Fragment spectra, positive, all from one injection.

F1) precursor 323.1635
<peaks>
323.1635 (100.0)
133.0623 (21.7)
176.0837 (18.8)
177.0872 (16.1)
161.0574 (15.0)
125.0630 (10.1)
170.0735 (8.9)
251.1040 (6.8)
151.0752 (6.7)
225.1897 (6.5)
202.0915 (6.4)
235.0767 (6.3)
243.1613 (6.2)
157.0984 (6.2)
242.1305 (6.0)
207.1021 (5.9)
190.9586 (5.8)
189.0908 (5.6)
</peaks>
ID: Best ion formula, uncertain: C21H23O3+. A better scan would help confirm this. Eluted at 5.4 min.

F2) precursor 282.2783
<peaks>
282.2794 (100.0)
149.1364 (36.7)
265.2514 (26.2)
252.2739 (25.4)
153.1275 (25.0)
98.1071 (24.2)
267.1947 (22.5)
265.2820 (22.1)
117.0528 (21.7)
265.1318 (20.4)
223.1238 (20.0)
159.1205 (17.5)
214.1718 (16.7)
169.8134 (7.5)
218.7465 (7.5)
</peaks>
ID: Best ion formula, uncertain: C18H36NO+. Eluted at 5.5 min.

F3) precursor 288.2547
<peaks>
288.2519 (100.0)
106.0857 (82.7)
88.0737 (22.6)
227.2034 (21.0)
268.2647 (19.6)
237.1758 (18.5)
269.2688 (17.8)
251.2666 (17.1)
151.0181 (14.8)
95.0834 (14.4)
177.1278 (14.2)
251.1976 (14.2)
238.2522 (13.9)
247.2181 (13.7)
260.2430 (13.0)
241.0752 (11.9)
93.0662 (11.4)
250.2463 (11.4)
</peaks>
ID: [M+H]+ of C16H33NO3; a weak lead is Lauryl diethanolamide, CCCCCCCCCCCC(=O)N(CCO)CCO or something close to it. Much of the strong signal is not assigned to this ion. Eluted at 5.3 min.

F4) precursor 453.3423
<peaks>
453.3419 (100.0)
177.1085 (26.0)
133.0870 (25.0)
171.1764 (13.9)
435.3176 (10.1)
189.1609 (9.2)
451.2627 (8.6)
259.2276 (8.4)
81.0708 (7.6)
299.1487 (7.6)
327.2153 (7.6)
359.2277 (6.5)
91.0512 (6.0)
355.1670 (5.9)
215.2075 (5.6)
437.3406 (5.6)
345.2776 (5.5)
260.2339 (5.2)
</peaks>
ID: Best ion formula, uncertain: C23H49O8+. Eluted at 5.6 min.

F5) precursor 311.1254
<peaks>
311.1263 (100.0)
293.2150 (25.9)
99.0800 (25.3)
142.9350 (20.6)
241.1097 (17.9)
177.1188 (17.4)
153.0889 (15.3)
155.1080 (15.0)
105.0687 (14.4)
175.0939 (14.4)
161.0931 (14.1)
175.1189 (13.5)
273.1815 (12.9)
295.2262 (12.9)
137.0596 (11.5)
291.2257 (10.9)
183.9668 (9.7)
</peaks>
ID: Best ion formula, uncertain: C19H19O4+. The call may need more than this one scan. Eluted at 5.4 min.

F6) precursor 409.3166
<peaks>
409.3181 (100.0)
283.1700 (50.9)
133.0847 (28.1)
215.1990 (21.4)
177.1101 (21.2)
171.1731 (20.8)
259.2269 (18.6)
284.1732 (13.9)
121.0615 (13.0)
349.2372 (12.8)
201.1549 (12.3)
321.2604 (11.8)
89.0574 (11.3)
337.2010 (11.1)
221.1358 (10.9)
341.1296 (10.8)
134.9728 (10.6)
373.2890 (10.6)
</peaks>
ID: Best ion formula, uncertain: C21H45O7+. A better scan would help confirm this. Eluted at 5.6 min.

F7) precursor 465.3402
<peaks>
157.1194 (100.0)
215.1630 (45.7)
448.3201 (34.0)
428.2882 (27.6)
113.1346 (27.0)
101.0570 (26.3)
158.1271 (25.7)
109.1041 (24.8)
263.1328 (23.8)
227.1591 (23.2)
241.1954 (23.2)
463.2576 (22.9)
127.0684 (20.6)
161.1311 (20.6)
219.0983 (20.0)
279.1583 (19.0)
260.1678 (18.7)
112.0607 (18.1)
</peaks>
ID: Best ion formula, uncertain: C24H49O8+. A better scan would help confirm this. Much of the strong signal is not assigned to this ion. Eluted at 5.4 min.

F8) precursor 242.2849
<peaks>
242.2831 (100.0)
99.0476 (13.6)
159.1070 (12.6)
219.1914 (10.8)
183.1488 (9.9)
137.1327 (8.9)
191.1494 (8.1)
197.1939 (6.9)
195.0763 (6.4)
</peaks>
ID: Best ion formula, uncertain: C16H36N+. Eluted at 5.5 min.

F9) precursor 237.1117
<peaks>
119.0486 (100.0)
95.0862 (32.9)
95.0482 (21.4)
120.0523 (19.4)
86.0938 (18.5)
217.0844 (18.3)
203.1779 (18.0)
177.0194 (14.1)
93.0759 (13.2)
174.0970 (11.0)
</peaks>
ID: Tentative formulas, best first: C13H17O4+ 0.74. If right, neutral C13H16O4, [M+H]+. If C13H17O4+: main product ions: 119.0486 C8H7O+, 95.0862 C7H11+, 95.0482 C6H7O+. Eluted at 5.5 min.

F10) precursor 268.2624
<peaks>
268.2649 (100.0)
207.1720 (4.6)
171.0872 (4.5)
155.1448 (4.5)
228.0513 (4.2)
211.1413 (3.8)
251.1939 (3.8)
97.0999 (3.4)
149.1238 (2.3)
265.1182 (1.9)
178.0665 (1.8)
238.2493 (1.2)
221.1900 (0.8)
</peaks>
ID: Best ion formula, uncertain: C17H34NO+. A better scan would help confirm this. Eluted at 5.3 min.

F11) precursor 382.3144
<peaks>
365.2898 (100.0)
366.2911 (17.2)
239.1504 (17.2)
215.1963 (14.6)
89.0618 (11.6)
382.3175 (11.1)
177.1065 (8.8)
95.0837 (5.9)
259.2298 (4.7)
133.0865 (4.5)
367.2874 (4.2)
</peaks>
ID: Mass differences fit NH3 to 365.2898. Eluted at 5.6 min.

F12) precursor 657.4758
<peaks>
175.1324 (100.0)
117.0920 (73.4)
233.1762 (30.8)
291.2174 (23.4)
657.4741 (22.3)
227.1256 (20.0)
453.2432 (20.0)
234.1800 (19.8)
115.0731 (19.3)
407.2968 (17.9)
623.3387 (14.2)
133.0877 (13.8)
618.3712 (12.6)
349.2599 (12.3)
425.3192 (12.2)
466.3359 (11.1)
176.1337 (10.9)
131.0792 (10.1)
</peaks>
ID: Likely PPG (11), CC(O)COC(C)COC(C)COC(C)COC(C)COC(C)COC(C)COC(C)COC(C)COC(C)COC(C)CO (C33H68O12, [M+H]+). A better scan would help confirm this. (p = 0.78). Eluted at 5.3 min.
Candidates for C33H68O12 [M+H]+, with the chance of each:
0.78 PPG (11), CC(O)COC(C)COC(C)COC(C)COC(C)COC(C)COC(C)COC(C)COC(C)COC(C)COC(C)CO
0.22 something else
Fragment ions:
117.0920 C6H13O2+
175.1324 C9H19O3+
233.1762 C12H25O4+
291.2174 C15H31O5+
349.2599 C18H37O6+
407.2968 C21H43O7+
657.4741 C33H69O12+ precursor

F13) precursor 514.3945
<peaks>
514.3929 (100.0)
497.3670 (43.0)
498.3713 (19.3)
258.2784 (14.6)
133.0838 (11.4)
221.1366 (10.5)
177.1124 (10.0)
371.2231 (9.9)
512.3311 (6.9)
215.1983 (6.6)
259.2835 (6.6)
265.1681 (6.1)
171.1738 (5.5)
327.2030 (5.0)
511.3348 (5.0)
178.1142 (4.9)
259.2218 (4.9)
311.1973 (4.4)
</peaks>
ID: Best ion formula, uncertain: C25H56NO9+. (p = 0.53). Eluted at 5.6 min.
Fragment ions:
171.1738 C11H23O+
177.1124 C8H17O4+
221.1366 C10H21O5+
258.2784 C16H36NO+
265.1681 C15H23NO3+•
327.2030 C14H31O8+
497.3670 C25H53O9+ loss of NH3
514.3929 C25H56NO9+ precursor

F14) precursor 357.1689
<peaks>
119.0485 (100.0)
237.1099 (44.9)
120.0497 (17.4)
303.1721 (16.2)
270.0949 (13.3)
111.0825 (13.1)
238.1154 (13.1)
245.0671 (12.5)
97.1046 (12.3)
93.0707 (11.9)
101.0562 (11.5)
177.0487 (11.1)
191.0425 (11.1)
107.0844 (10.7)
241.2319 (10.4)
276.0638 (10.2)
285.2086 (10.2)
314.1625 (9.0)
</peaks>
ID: Best ion formula, uncertain: C21H25O5+. Eluted at 5.5 min.

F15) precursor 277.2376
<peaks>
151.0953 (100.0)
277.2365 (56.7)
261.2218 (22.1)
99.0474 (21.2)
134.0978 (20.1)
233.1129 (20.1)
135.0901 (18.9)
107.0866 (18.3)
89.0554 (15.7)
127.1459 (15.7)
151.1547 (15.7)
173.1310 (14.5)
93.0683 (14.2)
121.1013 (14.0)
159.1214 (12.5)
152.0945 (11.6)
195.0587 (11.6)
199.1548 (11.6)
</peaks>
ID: The ion is C15H33O4+. A better scan would help confirm this. Eluted at 5.5 min.

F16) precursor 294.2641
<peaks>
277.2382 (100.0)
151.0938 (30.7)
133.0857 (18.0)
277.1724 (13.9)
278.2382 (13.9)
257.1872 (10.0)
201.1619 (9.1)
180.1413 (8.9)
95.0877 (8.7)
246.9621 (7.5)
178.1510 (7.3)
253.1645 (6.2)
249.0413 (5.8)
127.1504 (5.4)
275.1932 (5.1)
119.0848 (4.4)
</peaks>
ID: C15H36NO4+; most likely C15H32O4 as [M+NH4]+. No structure assigned. Class: Organooxygen compounds. A better scan would help confirm this. (p = 0.92). Eluted at 5.5 min.
Candidates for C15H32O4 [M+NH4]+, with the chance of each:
0.39 2-[2-(2-nonoxyethoxy)ethoxy]ethanol, CCCCCCCCCOCCOCCOCCO
0.03 2-[2-[2-(6-methyloctoxy)ethoxy]ethoxy]ethanol, CCC(C)CCCCCOCCOCCOCCO
0.58 something else
Fragment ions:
119.0848 C9H11+
277.2382 C15H33O4+ loss of NH3

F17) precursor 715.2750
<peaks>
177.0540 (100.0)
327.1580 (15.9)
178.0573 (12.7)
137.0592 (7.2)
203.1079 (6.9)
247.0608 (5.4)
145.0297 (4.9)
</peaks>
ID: Likely COc1cc(C=CC(=O)OCC(Cc2ccc(O)c(OC)c2)C(COC(=O)C=Cc2ccc(O)c(OC)c2)Cc2ccc(O)c(OC)c2)ccc1O (C40H42O12, [M+H]+). Class: Dibenzylbutane lignans. (p = 0.73). Eluted at 5.3 min.
Candidates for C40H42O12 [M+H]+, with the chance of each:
0.73 COc1cc(C=CC(=O)OCC(Cc2ccc(O)c(OC)c2)C(COC(=O)C=Cc2ccc(O)c(OC)c2)Cc2ccc(O)c(OC)c2)ccc1O
0.04 COc1ccc(C=CC(=O)OCC(Cc2ccc(O)c(OC)c2)C(COC(=O)C=Cc2ccc(O)c(OC)c2)Cc2ccc(O)c(OC)c2)cc1O
0.23 something else
Fragment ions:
137.0592 C8H9O2+ (piece *Cc1ccc(O)c(OC)c1)
177.0540 C10H9O3+ feruloyl acylium
203.1079 C13H15O2+
247.0608 C13H11O5+
327.1580 C20H23O4+

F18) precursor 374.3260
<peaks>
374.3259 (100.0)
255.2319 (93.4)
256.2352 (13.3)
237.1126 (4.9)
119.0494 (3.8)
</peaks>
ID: [M]+ of C21H44NO4; a weak lead is bis(2-hydroxyethyl)-methyl-(2-tetradecanoyloxyethyl)azanium, CCCCCCCCCCCCCC(=O)OCC[N+](C)(CCO)CCO or something close to it. (p = 0.55). Eluted at 5.5 min.
Candidates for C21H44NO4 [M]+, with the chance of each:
0.55 bis(2-hydroxyethyl)-methyl-(2-tetradecanoyloxyethyl)azanium, CCCCCCCCCCCCCC(=O)OCC[N+](C)(CCO)CCO
0.45 something else
Fragment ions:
119.0494 C8H7O+
255.2319 C16H31O2+
374.3259 C21H44NO4+ precursor

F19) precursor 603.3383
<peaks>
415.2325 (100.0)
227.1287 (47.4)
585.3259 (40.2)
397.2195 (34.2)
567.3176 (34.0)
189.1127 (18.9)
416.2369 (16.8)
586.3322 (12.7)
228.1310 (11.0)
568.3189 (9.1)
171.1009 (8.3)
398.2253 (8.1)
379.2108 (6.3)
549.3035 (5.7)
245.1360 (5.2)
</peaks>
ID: Best ion formula, uncertain: C30H51O12+. Eluted at 5.3 min.
Fragment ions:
171.1009 C9H15O3+
189.1127 C9H17O4+
227.1287 C12H19O4+
379.2108 C21H31O6+
397.2195 C21H33O7+
415.2325 C21H35O8+
549.3035 C30H45O9+ loss of 3 H2O
567.3176 C30H47O10+ loss of 2 H2O
585.3259 C30H49O11+ loss of H2O

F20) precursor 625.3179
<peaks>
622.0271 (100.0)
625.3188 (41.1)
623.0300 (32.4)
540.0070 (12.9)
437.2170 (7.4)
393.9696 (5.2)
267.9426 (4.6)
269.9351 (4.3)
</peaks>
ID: Best ion formula, uncertain: C30H50NaO12+. This ion alone may not settle the call. Much of the strong signal is not assigned to this ion. Eluted at 5.3 min.

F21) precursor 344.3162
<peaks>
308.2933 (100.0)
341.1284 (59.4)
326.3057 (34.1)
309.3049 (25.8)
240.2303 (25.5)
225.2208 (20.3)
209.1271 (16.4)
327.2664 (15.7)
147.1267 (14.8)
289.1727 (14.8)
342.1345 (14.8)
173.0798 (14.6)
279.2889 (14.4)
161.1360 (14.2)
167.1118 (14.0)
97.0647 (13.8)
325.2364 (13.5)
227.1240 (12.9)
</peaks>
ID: The ion is C20H42NO3+. Much of the strong signal is not assigned to this ion. Eluted at 5.4 min.

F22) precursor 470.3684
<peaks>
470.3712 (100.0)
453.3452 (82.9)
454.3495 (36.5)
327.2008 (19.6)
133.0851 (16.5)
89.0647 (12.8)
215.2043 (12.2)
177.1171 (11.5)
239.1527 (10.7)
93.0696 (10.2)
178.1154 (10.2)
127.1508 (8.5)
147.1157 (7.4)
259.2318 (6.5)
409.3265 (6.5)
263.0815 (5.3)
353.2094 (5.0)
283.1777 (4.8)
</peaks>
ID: C23H52NO8+; most likely C23H48O8 as [M+NH4]+. No structure assigned. Class: Organooxygen compounds. A better scan would help confirm this. (p = 0.90). Eluted at 5.6 min.
Candidates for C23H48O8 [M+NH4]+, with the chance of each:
0.43 CCCCCCCCCOCCOCCOCCOCCOCCOCCOCCO
0.57 something else
Fragment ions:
93.0696 C7H9+
133.0851 C6H13O3+
147.1157 C11H15+
239.1527 C13H21NO3+•
327.2008 C14H31O8+
453.3452 C23H49O8+ loss of NH3
470.3712 C23H52NO8+ precursor

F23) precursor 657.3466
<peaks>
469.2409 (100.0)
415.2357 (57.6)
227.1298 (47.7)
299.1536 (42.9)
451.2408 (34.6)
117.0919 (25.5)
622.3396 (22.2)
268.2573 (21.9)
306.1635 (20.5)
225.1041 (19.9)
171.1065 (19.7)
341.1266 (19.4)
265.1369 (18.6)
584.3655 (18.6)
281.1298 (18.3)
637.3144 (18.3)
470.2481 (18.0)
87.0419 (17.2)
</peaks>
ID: Small ions: 117.0919 C6H13O2+. Eluted at 5.5 min.

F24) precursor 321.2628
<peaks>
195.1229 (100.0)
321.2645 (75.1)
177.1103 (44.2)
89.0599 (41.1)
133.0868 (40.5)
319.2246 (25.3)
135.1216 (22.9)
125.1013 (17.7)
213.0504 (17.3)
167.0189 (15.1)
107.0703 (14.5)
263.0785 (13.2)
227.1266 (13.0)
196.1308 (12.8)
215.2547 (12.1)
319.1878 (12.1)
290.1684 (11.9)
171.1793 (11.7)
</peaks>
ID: Best ion formula, uncertain: C17H37O5+. Eluted at 5.6 min.

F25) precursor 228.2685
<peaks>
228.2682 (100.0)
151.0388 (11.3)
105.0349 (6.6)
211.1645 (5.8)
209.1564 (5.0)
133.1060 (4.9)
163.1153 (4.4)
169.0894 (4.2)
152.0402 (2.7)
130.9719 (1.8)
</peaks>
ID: Best ion formula, uncertain: C15H34N+. Eluted at 5.4 min.

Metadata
Organism or sample type: Homo sapiens
MS platform: maXis
Preparation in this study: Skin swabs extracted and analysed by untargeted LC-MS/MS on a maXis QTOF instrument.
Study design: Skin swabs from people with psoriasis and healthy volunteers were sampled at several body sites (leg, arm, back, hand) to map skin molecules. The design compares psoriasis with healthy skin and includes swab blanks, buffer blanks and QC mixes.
Clinical group: psoriasis
Material: skin swab
Project: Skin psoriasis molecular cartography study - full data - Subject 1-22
Tags: Skin, Psoriasis
Accession: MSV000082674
